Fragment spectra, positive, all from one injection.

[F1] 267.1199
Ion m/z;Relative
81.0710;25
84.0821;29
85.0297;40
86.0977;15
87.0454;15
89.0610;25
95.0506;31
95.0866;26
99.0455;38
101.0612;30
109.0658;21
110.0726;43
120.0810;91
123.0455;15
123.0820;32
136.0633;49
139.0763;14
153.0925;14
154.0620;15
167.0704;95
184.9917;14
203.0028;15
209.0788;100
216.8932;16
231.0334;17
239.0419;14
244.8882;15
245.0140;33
Small ions: 120.0810 C8H10N+. No formula scored well. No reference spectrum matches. Retention time: 0.8 min.

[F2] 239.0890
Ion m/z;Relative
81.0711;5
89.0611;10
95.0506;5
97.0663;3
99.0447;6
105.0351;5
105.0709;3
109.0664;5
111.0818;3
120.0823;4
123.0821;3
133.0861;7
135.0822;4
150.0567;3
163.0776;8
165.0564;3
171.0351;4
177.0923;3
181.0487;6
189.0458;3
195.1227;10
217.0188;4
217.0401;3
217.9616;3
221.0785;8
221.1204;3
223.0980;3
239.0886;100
Neutral losses: H2O to 221.0785. Small ions: 133.0861 C6H13O3+, 99.0447 C5H7O2+. No formula scored well. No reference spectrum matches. Retention time: 0.8 min.

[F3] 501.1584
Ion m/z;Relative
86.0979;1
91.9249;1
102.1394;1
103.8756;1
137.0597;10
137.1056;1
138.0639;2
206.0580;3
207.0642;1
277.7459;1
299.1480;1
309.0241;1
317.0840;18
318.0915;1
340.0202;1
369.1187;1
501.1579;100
[M+Na]+ of C20H30O13; a weak lead is COc1cc(OC)c(OC2OC(COC3OCC(O)(CO)C3O)C(O)C(O)C2O)c(OC)c1 or something close to it. Class: Organooxygen compounds. (p = 0.50). Retention time: 0.8 min.
Fragment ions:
501.1579 C20H30NaO13+ (precursor)
369.1187 C17H21O9+
317.0840 C11H18NaO9+
206.0580 C11H10O4+•
137.0597 C8H9O2+

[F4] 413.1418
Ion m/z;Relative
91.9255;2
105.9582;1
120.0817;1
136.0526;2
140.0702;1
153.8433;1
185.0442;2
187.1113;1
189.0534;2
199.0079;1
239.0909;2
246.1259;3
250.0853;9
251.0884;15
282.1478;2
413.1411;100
[M+Na]+ of C17H26O10; a weak lead is COc1cc(CC(O)CO)cc(OC)c1OC1OC(CO)C(O)C(O)C1O or something close to it. (p = 0.65). Retention time: 0.8 min.
Chance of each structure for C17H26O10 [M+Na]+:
COc1cc(CC(O)CO)cc(OC)c1OC1OC(CO)C(O)C(O)C1O: 0.65
not listed: 0.35
Fragment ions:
413.1411 C17H26NaO10+ (precursor)
282.1478 C15H22O5+•
251.0884 C11H16NaO5+
246.1259 C15H18O3+•
239.0909 C12H15O5+
199.0079 C4H7O9+
187.1113 C13H15O+
185.0442 C8H9O5+

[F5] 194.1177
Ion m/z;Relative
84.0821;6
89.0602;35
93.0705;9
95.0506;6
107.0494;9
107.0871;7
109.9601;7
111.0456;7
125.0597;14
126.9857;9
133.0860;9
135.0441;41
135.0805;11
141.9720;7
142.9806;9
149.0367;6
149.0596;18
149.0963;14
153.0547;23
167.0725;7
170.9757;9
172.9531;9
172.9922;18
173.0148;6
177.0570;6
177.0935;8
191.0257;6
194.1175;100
The ion is C11H16NO2+. Retention time: 0.8 min.

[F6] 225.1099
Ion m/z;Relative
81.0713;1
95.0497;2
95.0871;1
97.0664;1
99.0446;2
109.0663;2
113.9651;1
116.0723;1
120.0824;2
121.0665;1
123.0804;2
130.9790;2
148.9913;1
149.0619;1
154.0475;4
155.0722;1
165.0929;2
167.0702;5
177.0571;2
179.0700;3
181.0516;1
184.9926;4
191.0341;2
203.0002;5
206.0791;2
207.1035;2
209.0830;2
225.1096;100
Small ions: 99.0446 C5H7O2+. No formula scored well. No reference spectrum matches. Retention time: 0.8 min.

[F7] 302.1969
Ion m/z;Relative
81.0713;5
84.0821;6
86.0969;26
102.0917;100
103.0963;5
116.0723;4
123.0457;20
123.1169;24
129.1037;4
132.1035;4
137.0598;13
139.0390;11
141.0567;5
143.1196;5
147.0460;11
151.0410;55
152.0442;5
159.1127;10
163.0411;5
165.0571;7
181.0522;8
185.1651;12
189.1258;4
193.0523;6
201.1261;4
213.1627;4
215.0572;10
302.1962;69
Tentatively CC1(C)CC(OC(=O)CCC(=O)O)CC(C)(C)N1CCO (C15H27NO5, [M+H]+). (p = 0.69). Retention time: 0.8 min.
Chance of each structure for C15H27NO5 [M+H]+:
CC1(C)CC(OC(=O)CCC(=O)O)CC(C)(C)N1CCO: 0.69
not listed: 0.31
Fragment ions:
302.1962 C15H28NO5+ (precursor)
139.0390 C7H7O3+
137.0598 C8H9O2+
123.1169 C9H15+
102.0917 C5H12NO+
86.0969 C5H12N+

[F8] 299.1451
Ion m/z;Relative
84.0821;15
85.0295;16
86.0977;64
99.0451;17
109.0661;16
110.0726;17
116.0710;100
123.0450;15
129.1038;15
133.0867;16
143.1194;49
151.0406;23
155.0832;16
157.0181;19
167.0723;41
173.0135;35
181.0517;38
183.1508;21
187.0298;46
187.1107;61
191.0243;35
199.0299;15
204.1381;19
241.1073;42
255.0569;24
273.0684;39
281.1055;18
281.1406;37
Small ions: 133.0867 C6H13O3+, 116.0710 C5H10NO2+. No formula scored well. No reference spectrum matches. Retention time: 0.8 min.

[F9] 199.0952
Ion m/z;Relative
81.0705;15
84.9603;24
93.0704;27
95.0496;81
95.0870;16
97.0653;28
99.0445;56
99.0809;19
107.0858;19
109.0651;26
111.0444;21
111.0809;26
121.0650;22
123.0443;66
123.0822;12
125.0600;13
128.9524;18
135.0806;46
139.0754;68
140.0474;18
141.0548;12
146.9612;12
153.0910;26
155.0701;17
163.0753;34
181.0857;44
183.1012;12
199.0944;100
Neutral losses: H2O to 181.0857, 2 H2O to 163.0753, CH2O2 to 153.0910. Small ions: 141.0548 C7H9O3+, 125.0600 C7H9O2+, 123.0443 C7H7O2+, 121.0650 C8H9O+, 111.0809 C7H11O+, 111.0444 C6H7O2+, 109.0651 C7H9O+, 107.0858 C8H11+, 99.0809 C6H11O+, 99.0445 C5H7O2+, 97.0653 C6H9O+, 95.0496 C6H7O+, 93.0704 C7H9+, 81.0705 C6H9+. No formula scored well. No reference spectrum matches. Retention time: 0.8 min.

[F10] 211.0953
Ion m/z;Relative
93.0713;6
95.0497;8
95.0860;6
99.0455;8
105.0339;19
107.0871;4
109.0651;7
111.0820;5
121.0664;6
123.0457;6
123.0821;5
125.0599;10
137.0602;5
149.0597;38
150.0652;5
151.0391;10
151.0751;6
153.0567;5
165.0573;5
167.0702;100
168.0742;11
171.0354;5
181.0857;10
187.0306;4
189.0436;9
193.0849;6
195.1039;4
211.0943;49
Best ion formula, uncertain: C11H15O4+. This scan alone may not settle the call. (p = 0.63). Retention time: 0.8 min.
Fragment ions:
211.0943 C11H15O4+ (precursor)
181.0857 C10H13O3+
167.0702 C9H11O3+
151.0751 C9H11O2+
151.0391 C8H7O3+
149.0597 C9H9O2+
137.0602 C8H9O2+
125.0599 C7H9O2+
109.0651 C7H9O+
105.0339 C7H5O+
95.0860 C7H11+
95.0497 C6H7O+

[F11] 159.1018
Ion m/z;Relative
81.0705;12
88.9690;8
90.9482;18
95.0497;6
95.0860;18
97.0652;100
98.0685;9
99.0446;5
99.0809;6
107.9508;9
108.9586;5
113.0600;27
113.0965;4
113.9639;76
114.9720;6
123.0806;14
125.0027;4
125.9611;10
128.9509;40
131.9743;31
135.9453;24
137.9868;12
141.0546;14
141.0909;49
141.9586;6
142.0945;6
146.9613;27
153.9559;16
C8H15O3+; most likely C8H14O3 as [M+H]+. No structure assigned. Much of the strong signal is not assigned to this ion. Retention time: 0.8 min.

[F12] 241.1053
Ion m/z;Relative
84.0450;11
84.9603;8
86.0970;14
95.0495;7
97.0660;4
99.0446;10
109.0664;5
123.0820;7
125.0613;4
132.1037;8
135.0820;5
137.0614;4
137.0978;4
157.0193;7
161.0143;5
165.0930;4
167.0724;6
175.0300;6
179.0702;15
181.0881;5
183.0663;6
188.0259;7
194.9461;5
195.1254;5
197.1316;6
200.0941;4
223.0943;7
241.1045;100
Neutral losses: H2O to 223.0943. Small ions: 99.0446 C5H7O2+, 86.0970 C5H12N+, 84.0450 C4H6NO+. No formula scored well. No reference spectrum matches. Retention time: 0.8 min.

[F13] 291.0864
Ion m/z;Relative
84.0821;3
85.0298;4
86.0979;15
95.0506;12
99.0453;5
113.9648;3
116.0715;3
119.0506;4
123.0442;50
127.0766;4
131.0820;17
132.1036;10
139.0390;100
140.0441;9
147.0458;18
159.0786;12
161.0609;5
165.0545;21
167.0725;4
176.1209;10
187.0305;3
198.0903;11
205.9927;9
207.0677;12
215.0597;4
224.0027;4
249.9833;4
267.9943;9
Small ions: 139.0390 C7H7O3+, 123.0442 C7H7O2+. No formula scored well. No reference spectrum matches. Retention time: 0.8 min.

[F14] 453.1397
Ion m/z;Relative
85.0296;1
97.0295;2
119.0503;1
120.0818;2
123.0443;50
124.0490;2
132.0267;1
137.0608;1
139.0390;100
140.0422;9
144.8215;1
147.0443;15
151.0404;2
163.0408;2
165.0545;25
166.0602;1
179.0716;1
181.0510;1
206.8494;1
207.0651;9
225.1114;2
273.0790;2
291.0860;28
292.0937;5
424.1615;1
[M+H]+ of C21H24O11; a weak lead is Catechin 7-O-glucopyranoside, OCC1OC(Oc2cc(O)c3c(c2)OC(c2ccc(O)c(O)c2)C(O)C3)C(O)C(O)C1O or something close to it. (p = 0.50). Retention time: 0.9 min.
Chance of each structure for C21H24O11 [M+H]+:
Catechin 7-O-glucopyranoside, OCC1OC(Oc2cc(O)c3c(c2)OC(c2ccc(O)c(O)c2)C(O)C3)C(O)C(O)C1O: 0.50
Catechin-5-O-glucoside, OCC1OC(Oc2cc(O)cc3c2CC(O)C(c2ccc(O)c(O)c2)O3)C(O)C(O)C1O: 0.17
Catechin 4'-O-glucopyranoside, OCC1OC(Oc2ccc(C3Oc4cc(O)cc(O)c4CC3O)cc2O)C(O)C(O)C1O: 0.07
Catechin 3'-glucoside, OCC1OC(Oc2cc(C3Oc4cc(O)cc(O)c4CC3O)ccc2O)C(O)C(O)C1O: 0.05
not listed: 0.21
Fragment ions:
291.0860 C15H15O6+
207.0651 C11H11O4+
165.0545 C9H9O3+
147.0443 C9H7O2+
139.0390 C7H7O3+
123.0443 C7H7O2+

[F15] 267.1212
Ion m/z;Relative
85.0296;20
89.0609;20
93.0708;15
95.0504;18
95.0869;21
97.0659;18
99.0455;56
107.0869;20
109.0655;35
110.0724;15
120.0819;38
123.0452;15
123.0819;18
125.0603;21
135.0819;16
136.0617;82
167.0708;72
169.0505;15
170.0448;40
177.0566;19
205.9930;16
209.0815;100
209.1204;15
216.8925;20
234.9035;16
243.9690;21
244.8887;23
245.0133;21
Small ions: 125.0603 C7H9O2+, 109.0655 C7H9O+. No formula scored well. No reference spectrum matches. Retention time: 0.9 min.

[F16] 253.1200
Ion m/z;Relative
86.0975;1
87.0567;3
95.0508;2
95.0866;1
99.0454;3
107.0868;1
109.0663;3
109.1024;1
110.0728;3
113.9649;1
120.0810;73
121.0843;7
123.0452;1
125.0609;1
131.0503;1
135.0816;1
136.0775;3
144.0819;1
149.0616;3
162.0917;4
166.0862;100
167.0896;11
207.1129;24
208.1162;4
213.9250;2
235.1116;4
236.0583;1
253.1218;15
C12H17N2O4+; most likely C12H16N2O4 as [M+H]+. No structure assigned. (p = 0.74). Retention time: 0.9 min.
Fragment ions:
207.1129 C11H15N2O2+
166.0862 C9H12NO2+
162.0917 C10H12NO+
120.0810 C8H10N+

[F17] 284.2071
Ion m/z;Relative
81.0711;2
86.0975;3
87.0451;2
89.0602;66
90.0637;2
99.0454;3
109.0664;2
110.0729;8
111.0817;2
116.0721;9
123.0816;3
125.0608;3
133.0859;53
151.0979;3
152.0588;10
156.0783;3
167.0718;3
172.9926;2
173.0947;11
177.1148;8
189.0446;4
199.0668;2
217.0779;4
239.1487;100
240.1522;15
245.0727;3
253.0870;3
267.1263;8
Tentatively 3,6,9,12,15-Pentaoxaheptadecan-1-ol, CCOCCOCCOCCOCCOCCO (C12H26O6, [M+NH4]+). This scan alone may not settle the call. (p = 0.50). Retention time: 0.9 min.
Chance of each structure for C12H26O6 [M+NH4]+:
3,6,9,12,15-Pentaoxaheptadecan-1-ol, CCOCCOCCOCCOCCOCCO: 0.50
not listed: 0.50
Fragment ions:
239.1487 C10H23O6+
133.0859 C6H13O3+
89.0602 C4H9O2+

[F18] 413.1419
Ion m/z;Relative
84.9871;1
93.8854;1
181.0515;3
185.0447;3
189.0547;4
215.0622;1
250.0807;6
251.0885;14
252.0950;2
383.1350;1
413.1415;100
[M+Na]+ of C17H26O10; a weak lead is COc1cc(CC(O)CO)cc(OC)c1OC1OC(CO)C(O)C(O)C1O or something close to it. (p = 0.60). Retention time: 0.9 min.
Chance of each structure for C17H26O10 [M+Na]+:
COc1cc(CC(O)CO)cc(OC)c1OC1OC(CO)C(O)C(O)C1O: 0.60
not listed: 0.40
Fragment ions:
413.1415 C17H26NaO10+ (precursor)
251.0885 C11H16NaO5+
250.0807 C11H15NaO5+•
189.0547 C11H9O3+
185.0447 C8H9O5+

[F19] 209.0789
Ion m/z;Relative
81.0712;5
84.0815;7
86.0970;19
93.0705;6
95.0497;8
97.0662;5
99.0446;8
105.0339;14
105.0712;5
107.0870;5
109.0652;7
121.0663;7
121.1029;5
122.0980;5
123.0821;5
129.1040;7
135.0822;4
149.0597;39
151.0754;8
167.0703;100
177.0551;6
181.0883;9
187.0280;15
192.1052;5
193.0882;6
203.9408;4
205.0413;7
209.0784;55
Small ions: 109.0652 C7H9O+, 99.0446 C5H7O2+, 95.0497 C6H7O+, 93.0705 C7H9+. No formula scored well. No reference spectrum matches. Retention time: 0.9 min.

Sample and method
Sample origin: Homo sapiens
Instrument: Q Exactive
Preparation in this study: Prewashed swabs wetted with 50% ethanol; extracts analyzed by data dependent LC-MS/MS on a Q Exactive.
Extract: 50% ethanol swab
Material: skin and surface swab
Title: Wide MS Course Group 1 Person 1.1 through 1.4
